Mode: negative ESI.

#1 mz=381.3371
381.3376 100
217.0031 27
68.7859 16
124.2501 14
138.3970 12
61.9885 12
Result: Tentative composition C24H45O3-. This scan alone may not settle the call. The spectrum may be mixed. Eluted at 2.6 min. CE 30.

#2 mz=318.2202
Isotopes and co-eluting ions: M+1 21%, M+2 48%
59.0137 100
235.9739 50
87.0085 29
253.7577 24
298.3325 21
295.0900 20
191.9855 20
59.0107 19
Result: No annotation. Eluted at 2.6 min. CE 30.

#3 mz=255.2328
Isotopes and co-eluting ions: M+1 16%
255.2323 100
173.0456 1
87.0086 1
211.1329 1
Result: Tentative composition C16H31O2-. This scan alone may not settle the call. Eluted at 2.6 min. CE 30.

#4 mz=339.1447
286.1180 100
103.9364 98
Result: Tentative composition C17H23O7-. This ion alone may not settle the call. The spectrum may be mixed. Eluted at 2.7 min. CE 30.

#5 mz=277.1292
59.0138 100 C2H3O2-
234.8761 33
248.7394 31
Result: Tentative composition C12H21O7-. This scan alone may not settle the call. The spectrum may be mixed. Eluted at 2.6 min. CE 30.

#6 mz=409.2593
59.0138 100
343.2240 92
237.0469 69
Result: Tentative composition C23H37O6-. The spectrum may be mixed. Eluted at 2.6 min. CE 30.

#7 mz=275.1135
59.0139 100 C2H3O2-
143.0716 43 C7H11O3-
275.1123 42 precursor
99.0445 41 C5H7O2-
238.9475 34
Result: The ion is C12H19O7-. This scan alone may not settle the call. The spectrum may be mixed. Eluted at 2.6 min. CE 30.

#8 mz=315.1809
59.0139 100 C2H3O2-
315.1844 32 precursor
87.0090 24 C3H3O3-
219.1631 20
249.2978 17
113.0612 17 C6H9O2-
164.9073 15
210.1764 14
Result: Tentative composition C16H27O6-. The spectrum may be mixed. Eluted at 2.7 min. CE 30.

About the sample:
Source: Caenorhabditis elegans
Instrument: Thermo Orbitrap ID-X Tribrid
Sample: time: day 1 adult; material: whole worms (day 1 adults); genotype: wild type; method: negative mode lipidomics, C18; medium: NGM plates with OP50, 51 mM NaCl; chromatography: Reversed phase; Thermo Accucore Vanquish C18+ UHPLC (100 x 2.1mm, 1.5um)
Project: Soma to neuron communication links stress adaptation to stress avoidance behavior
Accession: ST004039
